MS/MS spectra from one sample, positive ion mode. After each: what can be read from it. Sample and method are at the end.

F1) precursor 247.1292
[72.081:100] [C4H10N+]
[84.045:39] [C4H6NO+]
[118.086:85] [C5H12NO2+]
[124.087:9]
[130.050:21] [C5H8NO3+]
[132.066:11] [C5H10NO3+]
[160.061:10] [C6H10NO4+ loss of C4H9NO]
[184.097:22] [C9H14NO3+ loss of CH5NO2]
[230.103:14] [C10H16NO5+ loss of NH3]
[247.129:16] [C10H19N2O5+ (precursor)]
Assignment: [M+H]+ of C10H18N2O5; best candidate, uncertain: gamma-glutamylvaline, CC(C)C(NC(=O)CCC(N)C(=O)O)C(=O)O. Likely class: Carboxylic acids and derivatives. Estimated probability 0.70. Retention 28 s.
Structure candidates for C10H18N2O5 [M+H]+, most likely first: gamma-glutamylvaline, CC(C)C(NC(=O)CCC(N)C(=O)O)C(=O)O 70%; 2-amino-5-[[(1S)-1-carboxybutyl]amino]-5-oxopentanoic acid, CCCC(NC(=O)CCC(N)C(=O)O)C(=O)O 4%; other 26%

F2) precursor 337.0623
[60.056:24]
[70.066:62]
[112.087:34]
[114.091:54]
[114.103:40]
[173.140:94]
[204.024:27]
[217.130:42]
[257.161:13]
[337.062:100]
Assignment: By mass alone: 114.103 C5H12N3+, 114.091 C6H12NO+, 112.087 C5H10N3+, 70.066 C4H8N+. Commonly read as 70.066 (proline immonium), though other structures fit. No confident formula. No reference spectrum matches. Retention 25 s.

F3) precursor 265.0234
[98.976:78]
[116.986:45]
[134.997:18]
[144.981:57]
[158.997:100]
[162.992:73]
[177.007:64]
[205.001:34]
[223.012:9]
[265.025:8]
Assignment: Reads as calcium adduct ion (CaC7H13O8+). Estimated probability 0.92. Retention 25 s.

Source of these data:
Source: Homo sapiens
Acquired on: Q Exactive
Run details: clinical group: rheumatoid arthritis; time: 14 days before diet; treatment: Rox diet; material: blood serum
Data set: Pilot Data - Human Rheumatoid arthritis
Repository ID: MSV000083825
